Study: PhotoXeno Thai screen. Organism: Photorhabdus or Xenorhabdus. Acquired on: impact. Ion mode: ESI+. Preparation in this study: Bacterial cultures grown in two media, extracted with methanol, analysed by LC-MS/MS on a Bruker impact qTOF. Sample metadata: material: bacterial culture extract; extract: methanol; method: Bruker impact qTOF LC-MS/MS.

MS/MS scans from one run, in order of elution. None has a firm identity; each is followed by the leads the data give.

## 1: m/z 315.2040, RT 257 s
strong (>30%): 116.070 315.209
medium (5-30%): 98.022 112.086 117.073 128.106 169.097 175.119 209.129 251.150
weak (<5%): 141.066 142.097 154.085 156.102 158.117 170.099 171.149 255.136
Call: Formula candidates: C19H27N2O2+, score 0.58. Top candidate: [M+H]+ of C19H26N2O2. Under C19H27N2O2+: peaks explained: 255.136 C17H19O2+, 251.150 C17H19N2+, 169.097 C8H13N2O2+, 141.066 C6H9N2O2+, 128.106 C7H14NO+, 116.070 C5H10NO2+, 98.022 C4H4NO2+. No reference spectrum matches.

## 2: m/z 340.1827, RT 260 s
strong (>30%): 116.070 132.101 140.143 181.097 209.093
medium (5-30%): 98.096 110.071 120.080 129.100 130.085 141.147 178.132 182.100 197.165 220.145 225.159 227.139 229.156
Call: Ion formula probably C16H26N3O5+. This scan alone may not settle the call.
Fragment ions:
  m/z 227.139 C11H19N2O3+
  m/z 225.159 C12H21N2O2+
  m/z 197.165 C11H21N2O+
  m/z 181.097 C9H13N2O2+
  m/z 178.132 C10H16N3+
  m/z 140.143 C9H18N+
  m/z 132.101 C6H14NO2+
  m/z 130.085 C6H12NO2+
  m/z 120.080 C8H10N+
  m/z 116.070 C5H10NO2+
  m/z 110.071 C5H8N3+
  m/z 98.096 C6H12N+

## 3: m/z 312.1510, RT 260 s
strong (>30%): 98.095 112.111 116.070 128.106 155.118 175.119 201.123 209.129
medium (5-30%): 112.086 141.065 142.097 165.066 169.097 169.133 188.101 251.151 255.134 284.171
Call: Small ions: 116.070 C5H10NO2+, 112.111 C7H14N+, 98.095 C6H12N+. No confident formula. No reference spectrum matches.

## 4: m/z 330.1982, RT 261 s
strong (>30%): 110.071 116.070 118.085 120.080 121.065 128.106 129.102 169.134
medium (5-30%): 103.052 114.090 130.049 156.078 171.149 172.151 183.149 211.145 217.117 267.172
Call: Ion formula probably C15H28N3O5+. This scan alone may not settle the call.
Fragment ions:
  m/z 267.172 C14H23N2O3+
  m/z 217.117 C9H17N2O4+
  m/z 211.145 C11H19N2O2+
  m/z 183.149 C10H19N2O+
  m/z 171.149 C9H19N2O+
  m/z 169.134 C9H17N2O+
  m/z 156.078 C11H10N+
  m/z 130.049 C5H8NO3+
  m/z 128.106 C7H14NO+
  m/z 121.065 C8H9O+
  m/z 120.080 C8H10N+
  m/z 118.085 C5H12NO2+
  m/z 116.070 C5H10NO2+
  m/z 114.090 C6H12NO+
  m/z 110.071 C5H8N3+
  m/z 103.052 C8H7+

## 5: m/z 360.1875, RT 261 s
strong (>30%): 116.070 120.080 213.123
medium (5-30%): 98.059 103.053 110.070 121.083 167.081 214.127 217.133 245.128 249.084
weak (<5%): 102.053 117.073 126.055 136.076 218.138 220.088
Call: Likely Phe-Pro-Pro, NC(Cc1ccccc1)C(=O)N1CCCC1C(=O)N1CCCC1C(=O)O or a close isomer (C19H25N3O4, [M+H]+). Likely class: Polypeptides.
Fragment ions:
  m/z 249.084 C12H13N2O4+
  m/z 245.128 C14H17N2O2+
  m/z 217.133 C13H17N2O+
  m/z 213.123 C10H17N2O3+
  m/z 167.081 C8H11N2O2+
  m/z 126.055 C6H8NO2+
  m/z 120.080 C8H10N+
  m/z 116.070 C5H10NO2+
  m/z 110.070 C5H8N3+
  m/z 103.053 C8H7+
  m/z 98.059 C5H8NO+
Possible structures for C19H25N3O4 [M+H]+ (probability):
  75% Phe-Pro-Pro, NC(Cc1ccccc1)C(=O)N1CCCC1C(=O)N1CCCC1C(=O)O
  25% something else

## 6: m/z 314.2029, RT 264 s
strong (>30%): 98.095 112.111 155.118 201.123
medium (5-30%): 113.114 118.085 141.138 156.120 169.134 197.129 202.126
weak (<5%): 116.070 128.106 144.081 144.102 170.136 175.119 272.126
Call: Ion C15H28N3O4+, likely [M+H]+ of C15H27N3O4; structure open. Likely class: Carboxylic acids and derivatives.
Fragment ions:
  m/z 201.123 C9H17N2O3+
  m/z 197.129 C10H17N2O2+
  m/z 169.134 C9H17N2O+
  m/z 155.118 C8H15N2O+
  m/z 141.138 C8H17N2+
  m/z 128.106 C7H14NO+
  m/z 118.085 C5H12NO2+
  m/z 116.070 C5H10NO2+
  m/z 112.111 C7H14N+
  m/z 98.095 C6H12N+

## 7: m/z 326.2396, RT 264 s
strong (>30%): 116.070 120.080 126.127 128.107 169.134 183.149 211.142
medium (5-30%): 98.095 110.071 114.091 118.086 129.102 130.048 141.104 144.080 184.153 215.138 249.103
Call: Small ions: 126.127 C8H16N+, 118.086 C5H12NO2+, 116.070 C5H10NO2+, 98.095 C6H12N+. Formula candidates: C17H32N3O3+, score 0.10. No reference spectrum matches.

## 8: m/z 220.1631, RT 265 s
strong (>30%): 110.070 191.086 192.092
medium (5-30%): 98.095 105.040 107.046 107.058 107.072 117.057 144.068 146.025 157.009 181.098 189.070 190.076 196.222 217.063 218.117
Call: Small ions: 98.095 C6H12N+. No confident formula. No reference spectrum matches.

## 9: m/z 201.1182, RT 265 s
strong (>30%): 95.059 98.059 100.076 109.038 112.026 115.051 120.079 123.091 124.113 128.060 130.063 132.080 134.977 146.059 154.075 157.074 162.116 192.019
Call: Small ions: 124.113 C8H14N+. No confident formula. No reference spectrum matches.

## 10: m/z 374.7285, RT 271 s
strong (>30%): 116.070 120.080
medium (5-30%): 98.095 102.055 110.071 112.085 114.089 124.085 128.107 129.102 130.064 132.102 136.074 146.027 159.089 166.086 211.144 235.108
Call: Small ions: 116.070 C5H10NO2+, 102.055 C4H8NO2+, 98.095 C6H12N+. No confident formula. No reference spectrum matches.

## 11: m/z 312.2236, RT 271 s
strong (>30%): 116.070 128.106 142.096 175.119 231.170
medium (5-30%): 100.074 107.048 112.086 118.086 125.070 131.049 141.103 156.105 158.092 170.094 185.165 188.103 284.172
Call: Small ions: 118.086 C5H12NO2+, 116.070 C5H10NO2+. No confident formula. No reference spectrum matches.

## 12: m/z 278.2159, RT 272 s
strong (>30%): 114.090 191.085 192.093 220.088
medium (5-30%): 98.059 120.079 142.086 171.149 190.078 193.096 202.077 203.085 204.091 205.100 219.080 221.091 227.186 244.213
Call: No confident formula. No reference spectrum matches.

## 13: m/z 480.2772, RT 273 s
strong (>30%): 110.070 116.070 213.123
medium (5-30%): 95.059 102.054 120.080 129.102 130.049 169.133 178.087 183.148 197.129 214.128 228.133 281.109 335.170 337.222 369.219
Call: Tentatively CCC(C)C(NC(=O)C1CCCN1C(=O)CNC(=O)C1CCCN1)C(=O)N1CCCC1C(=O)O or a related isomer (C23H37N5O6, [M+H]+). Likely class: Polypeptides. This scan alone may not settle the call.
Fragment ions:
  m/z 369.219 C22H29N2O3+
  m/z 281.109 C13H17N2O5+
  m/z 228.133 C10H18N3O3+
  m/z 213.123 C10H17N2O3+
  m/z 197.129 C10H17N2O2+
  m/z 183.148 C10H19N2O+
  m/z 178.087 C10H12NO2+
  m/z 169.133 C9H17N2O+
  m/z 130.049 C5H8NO3+
  m/z 120.080 C8H10N+
  m/z 116.070 C5H10NO2+
  m/z 110.070 C5H8N3+
  m/z 102.054 C4H8NO2+
  m/z 95.059 C5H7N2+
Possible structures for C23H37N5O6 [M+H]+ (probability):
  28% CCC(C)C(NC(=O)C1CCCN1C(=O)CNC(=O)C1CCCN1)C(=O)N1CCCC1C(=O)O
  4% CC(C)CC(NC(=O)C1CCCN1C(=O)CNC(=O)C1CCCN1)C(=O)N1CCCC1C(=O)O (in silico)
  68% something else

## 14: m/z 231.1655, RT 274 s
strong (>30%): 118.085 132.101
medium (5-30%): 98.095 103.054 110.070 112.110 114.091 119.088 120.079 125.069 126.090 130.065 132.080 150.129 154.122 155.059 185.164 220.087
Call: Small ions: 112.110 C7H14N+. No confident formula. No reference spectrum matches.

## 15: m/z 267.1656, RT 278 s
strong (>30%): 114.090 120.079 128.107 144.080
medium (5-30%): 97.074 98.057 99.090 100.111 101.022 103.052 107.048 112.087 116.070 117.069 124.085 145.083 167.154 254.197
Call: Small ions: 116.070 C5H10NO2+, 100.111 C6H14N+, 99.090 C5H11N2+. Formula candidates: C14H23N2O3+, score 0.10. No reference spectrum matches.

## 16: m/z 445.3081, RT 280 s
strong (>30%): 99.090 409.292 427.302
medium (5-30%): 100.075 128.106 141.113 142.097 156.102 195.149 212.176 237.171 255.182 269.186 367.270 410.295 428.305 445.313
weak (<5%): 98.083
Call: Ion formula probably C20H41N6O5+. This ion alone may not settle the call.
Fragment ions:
  m/z 445.313 precursor
  m/z 427.302 C20H39N6O4+
  m/z 409.292 C20H37N6O3+
  m/z 367.270 C19H35N4O3+
  m/z 212.176 C11H22N3O+
  m/z 195.149 C11H19N2O+
  m/z 156.102 C8H14NO2+
  m/z 142.097 C6H12N3O+
  m/z 141.113 C6H13N4+
  m/z 128.106 C7H14NO+
  m/z 100.075 C5H10NO+
  m/z 99.090 C5H11N2+

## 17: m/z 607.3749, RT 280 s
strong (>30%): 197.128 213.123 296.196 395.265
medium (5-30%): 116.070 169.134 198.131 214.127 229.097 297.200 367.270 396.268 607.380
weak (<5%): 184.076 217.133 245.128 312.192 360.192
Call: Tentatively CC(C)C(NC(=O)C1CCCN1)C(=O)NC(C(=O)NC(C(=O)N1CCCC1C(=O)N1CCCC1C(=O)O)C(C)C)C(C)C or a related isomer (C30H50N6O7, [M+H]+). Likely class: Polypeptides.
Fragment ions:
  m/z 607.380 precursor
  m/z 245.128 C14H17N2O2+
  m/z 213.123 C10H17N2O3+
  m/z 197.128 C10H17N2O2+
  m/z 169.134 C9H17N2O+
  m/z 116.070 C5H10NO2+
Possible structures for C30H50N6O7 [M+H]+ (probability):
  65% CC(C)C(NC(=O)C1CCCN1)C(=O)NC(C(=O)NC(C(=O)N1CCCC1C(=O)N1CCCC1C(=O)O)C(C)C)C(C)C
  4% CC(C)C(N)C(=O)N1CCCC1C(=O)NC(C(=O)NC(C(=O)N1CCCC1C(=O)N1CCCC1C(=O)O)C(C)C)C(C)C (in silico)
  31% something else

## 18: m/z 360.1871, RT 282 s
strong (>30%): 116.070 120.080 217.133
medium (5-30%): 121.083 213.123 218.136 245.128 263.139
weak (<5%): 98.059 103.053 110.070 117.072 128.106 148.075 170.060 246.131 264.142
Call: Tentatively Pro-Phe-Pro, O=C(NC(Cc1ccccc1)C(=O)N1CCCC1C(=O)O)C1CCCN1 or a related isomer (C19H25N3O4, [M+H]+). Likely class: Polypeptides.
Fragment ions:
  m/z 263.139 C14H19N2O3+
  m/z 245.128 C14H17N2O2+
  m/z 217.133 C13H17N2O+
  m/z 213.123 C10H17N2O3+
  m/z 120.080 C8H10N+
  m/z 116.070 C5H10NO2+
Possible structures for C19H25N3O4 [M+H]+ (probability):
  58% Pro-Phe-Pro, O=C(NC(Cc1ccccc1)C(=O)N1CCCC1C(=O)O)C1CCCN1
  8% Phe-Pro-Pro, NC(Cc1ccccc1)C(=O)N1CCCC1C(=O)N1CCCC1C(=O)O
  34% something else

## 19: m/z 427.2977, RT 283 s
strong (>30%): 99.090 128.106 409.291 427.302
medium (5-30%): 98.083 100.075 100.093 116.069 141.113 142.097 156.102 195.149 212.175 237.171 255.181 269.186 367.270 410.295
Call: Likely leupeptin, CC(=O)NC(CC(C)C)C(=O)NC(CC(C)C)C(=O)NC(C=O)CCCNC(=N)N or a close isomer (C20H38N6O4, [M+H]+). Likely class: Carboxylic acids and derivatives.
Fragment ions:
  m/z 427.302 precursor
  m/z 409.291 C20H37N6O3+
  m/z 367.270 C19H35N4O3+
  m/z 237.171 C12H21N4O+
  m/z 212.175 C11H22N3O+
  m/z 195.149 C11H19N2O+
  m/z 156.102 C8H14NO2+
  m/z 142.097 C6H12N3O+
  m/z 141.113 C6H13N4+
  m/z 128.106 C7H14NO+
  m/z 116.069 C5H10NO2+
  m/z 100.075 C5H10NO+
  m/z 99.090 C5H11N2+
Possible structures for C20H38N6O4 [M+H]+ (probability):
  24% leupeptin, CC(=O)NC(CC(C)C)C(=O)NC(CC(C)C)C(=O)NC(C=O)CCCNC(=N)N
  3% Acetyl-leucyl-isoleucyl-argininal, CCC(C)C(NC(=O)C(CC(C)C)NC(C)=O)C(=O)NC(C=O)CCCNC(=N)N
  73% something else

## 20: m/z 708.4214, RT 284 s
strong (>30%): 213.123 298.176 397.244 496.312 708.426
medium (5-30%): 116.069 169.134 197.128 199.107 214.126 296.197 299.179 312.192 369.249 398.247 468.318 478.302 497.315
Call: Likely CC(C)C(NC(=O)C(NC(=O)C1CCCN1C(=O)C(N)C(C)O)C(C)C)C(=O)NC(C(=O)N1CCCC1C(=O)N1CCCC1C(=O)O)C(C)C or a close isomer (C34H57N7O9, [M+H]+). Likely class: Polypeptides.
Fragment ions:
  m/z 708.426 precursor
  m/z 213.123 C10H17N2O3+
  m/z 199.107 C9H15N2O3+
  m/z 197.128 C10H17N2O2+
  m/z 169.134 C9H17N2O+
  m/z 116.069 C5H10NO2+
Possible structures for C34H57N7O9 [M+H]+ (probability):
  79% CC(C)C(NC(=O)C(NC(=O)C1CCCN1C(=O)C(N)C(C)O)C(C)C)C(=O)NC(C(=O)N1CCCC1C(=O)N1CCCC1C(=O)O)C(C)C
  21% something else

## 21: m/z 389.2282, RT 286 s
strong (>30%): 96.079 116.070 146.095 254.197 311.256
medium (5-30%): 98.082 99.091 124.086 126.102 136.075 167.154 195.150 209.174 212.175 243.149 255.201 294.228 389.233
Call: Small ions: 167.154 C10H19N2+, 116.070 C5H10NO2+, 99.091 C5H11N2+. No confident formula. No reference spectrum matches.

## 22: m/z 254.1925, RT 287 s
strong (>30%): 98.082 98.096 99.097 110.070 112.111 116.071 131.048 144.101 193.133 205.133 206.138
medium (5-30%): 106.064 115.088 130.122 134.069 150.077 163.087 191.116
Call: Small ions: 112.111 C7H14N+, 98.096 C6H12N+. No confident formula. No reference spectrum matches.

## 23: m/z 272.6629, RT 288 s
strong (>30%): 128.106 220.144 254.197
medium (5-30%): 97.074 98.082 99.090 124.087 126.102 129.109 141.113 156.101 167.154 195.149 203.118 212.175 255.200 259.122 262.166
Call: No confident formula. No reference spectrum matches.

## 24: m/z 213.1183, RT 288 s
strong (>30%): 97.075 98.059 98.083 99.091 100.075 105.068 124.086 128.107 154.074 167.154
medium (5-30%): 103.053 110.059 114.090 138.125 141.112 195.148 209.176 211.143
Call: Small ions: 99.091 C5H11N2+. No confident formula. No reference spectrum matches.

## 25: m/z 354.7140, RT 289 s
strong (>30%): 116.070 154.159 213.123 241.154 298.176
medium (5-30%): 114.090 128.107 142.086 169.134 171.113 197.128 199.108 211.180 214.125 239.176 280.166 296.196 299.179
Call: Small ions: 154.159 C10H20N+, 116.070 C5H10NO2+. No confident formula. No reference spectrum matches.
